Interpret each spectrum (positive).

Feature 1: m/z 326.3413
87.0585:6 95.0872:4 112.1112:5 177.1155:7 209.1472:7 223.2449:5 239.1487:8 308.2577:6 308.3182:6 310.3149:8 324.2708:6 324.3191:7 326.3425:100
Best ion formula, uncertain: C21H44NO+. This scan alone may not settle the call. tR 540 s.

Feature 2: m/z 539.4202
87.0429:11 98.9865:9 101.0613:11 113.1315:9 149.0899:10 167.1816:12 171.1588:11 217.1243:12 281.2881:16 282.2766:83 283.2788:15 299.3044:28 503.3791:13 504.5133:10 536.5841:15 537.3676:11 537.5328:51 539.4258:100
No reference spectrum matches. No formula scored well. Fragments with one fitting formula: 113.1315 C8H17+, 87.0429 C4H7O2+. tR 553 s.

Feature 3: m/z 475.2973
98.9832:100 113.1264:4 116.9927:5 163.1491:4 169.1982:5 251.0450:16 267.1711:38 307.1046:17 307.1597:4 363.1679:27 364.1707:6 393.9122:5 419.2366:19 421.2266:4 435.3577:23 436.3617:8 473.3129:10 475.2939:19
Best ion formula, uncertain: C28H44O4P+. This scan alone may not settle the call. Estimated probability 0.88. tR 540 s.
Structure candidates for C28H43O4P [M+H]+, most likely first: CC(C)(C)CC(C)(C)c1ccc(OP(=O)(O)Oc2ccc(C(C)(C)CC(C)(C)C)cc2)cc1 (0.12); bis(2,4-ditert-butylphenyl) hydrogen phosphate, CC(C)(C)c1ccc(OP(=O)(O)Oc2ccc(C(C)(C)C)cc2C(C)(C)C)c(C(C)(C)C)c1 (0.04); other (0.84)
Peak assignments: 98.9832 H4O4P+; 251.0450 C12H12O4P+; 267.1711 C12H28O4P+; 475.2939 C28H44O4P+ (precursor)

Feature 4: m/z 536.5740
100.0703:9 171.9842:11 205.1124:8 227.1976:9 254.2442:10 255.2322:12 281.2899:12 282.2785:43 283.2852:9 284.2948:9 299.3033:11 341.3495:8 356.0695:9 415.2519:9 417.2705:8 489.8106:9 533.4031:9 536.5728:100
Best ion formula, uncertain: C36H74NO+. This scan alone may not settle the call. tR 563 s.

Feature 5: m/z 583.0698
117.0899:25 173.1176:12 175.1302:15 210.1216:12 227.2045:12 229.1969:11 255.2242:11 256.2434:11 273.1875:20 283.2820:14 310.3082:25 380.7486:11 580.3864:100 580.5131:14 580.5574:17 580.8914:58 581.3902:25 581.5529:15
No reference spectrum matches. No formula scored well. Fragments with one fitting formula: 173.1176 C9H17O3+. tR 547 s.

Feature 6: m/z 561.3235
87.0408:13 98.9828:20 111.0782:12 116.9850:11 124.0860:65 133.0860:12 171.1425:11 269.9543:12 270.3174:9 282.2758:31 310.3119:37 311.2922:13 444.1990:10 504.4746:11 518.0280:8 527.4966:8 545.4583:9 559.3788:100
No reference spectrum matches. No formula scored well. Fragments with one fitting formula: 124.0860 C6H10N3+. tR 568 s.

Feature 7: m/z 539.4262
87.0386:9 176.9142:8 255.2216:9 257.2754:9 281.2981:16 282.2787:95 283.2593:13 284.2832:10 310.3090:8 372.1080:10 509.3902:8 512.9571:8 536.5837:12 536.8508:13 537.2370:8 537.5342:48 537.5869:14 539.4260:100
Best ion formula, uncertain: C30H60NaO6+. This ion alone may not settle the call. Some main peaks are unassigned, so the spectrum may be mixed. tR 552 s.

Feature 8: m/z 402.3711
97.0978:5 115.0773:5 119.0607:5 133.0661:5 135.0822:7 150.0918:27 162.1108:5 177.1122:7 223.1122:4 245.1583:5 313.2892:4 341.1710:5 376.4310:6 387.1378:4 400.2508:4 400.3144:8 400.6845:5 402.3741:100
Best ion formula, uncertain: C27H48NO+. This scan alone may not settle the call. tR 545 s.

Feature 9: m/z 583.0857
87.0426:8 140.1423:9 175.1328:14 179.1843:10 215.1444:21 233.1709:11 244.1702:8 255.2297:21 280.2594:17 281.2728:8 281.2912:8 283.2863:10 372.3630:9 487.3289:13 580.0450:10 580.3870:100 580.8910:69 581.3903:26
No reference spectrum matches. No formula scored well. Fragments with one fitting formula: 140.1423 C9H18N+. tR 548 s.

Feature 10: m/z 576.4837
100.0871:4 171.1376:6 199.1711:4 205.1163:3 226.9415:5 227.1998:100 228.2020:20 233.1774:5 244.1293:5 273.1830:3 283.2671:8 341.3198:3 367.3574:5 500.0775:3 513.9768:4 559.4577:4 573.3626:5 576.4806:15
Best ion formula, uncertain: C32H66NO7+. This scan alone may not settle the call. Estimated probability 0.77. tR 554 s.
Peak assignments: 171.1376 C10H19O2+; 227.1998 C14H27O2+; 367.3574 C24H47O2+; 576.4806 C32H66NO7+ (precursor)

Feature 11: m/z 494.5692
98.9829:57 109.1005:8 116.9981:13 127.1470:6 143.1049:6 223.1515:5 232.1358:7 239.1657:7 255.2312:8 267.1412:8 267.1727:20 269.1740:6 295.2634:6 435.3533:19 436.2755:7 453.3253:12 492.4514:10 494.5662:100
Best ion formula, uncertain: C34H72N+. This scan alone may not settle the call. Some main peaks are unassigned, so the spectrum may be mixed. tR 542 s.

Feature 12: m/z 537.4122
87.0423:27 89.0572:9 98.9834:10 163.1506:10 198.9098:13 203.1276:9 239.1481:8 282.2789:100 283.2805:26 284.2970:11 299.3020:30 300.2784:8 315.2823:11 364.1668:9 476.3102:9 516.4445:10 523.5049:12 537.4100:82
Best ion formula, uncertain: C30H58NaO6+. This ion alone may not settle the call. tR 556 s.

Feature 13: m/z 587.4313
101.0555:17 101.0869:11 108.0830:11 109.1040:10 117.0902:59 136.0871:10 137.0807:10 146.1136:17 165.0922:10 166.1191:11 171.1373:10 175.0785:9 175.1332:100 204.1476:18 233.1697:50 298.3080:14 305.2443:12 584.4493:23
Best ion formula, uncertain: C36H59O6+. This scan alone may not settle the call. tR 555 s.

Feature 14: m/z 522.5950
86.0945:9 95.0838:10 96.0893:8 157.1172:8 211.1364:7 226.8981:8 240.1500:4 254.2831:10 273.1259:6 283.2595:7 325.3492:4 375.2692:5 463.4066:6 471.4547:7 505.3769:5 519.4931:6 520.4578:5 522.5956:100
Best ion formula, uncertain: C36H76N+. This scan alone may not settle the call. tR 545 s.

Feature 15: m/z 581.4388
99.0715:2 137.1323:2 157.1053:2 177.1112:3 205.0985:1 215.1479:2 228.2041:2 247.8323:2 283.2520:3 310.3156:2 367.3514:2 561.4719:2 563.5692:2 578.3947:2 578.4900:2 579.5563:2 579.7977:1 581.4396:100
Best ion formula, uncertain: C32H62NaO7+. This scan alone may not settle the call. tR 551 s.

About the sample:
Mass spectrometer: maXis
Study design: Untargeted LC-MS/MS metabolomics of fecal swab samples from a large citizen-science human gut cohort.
This injection: run type: blank
Dataset: AmericanGut3K dataset
Keywords: Fecal
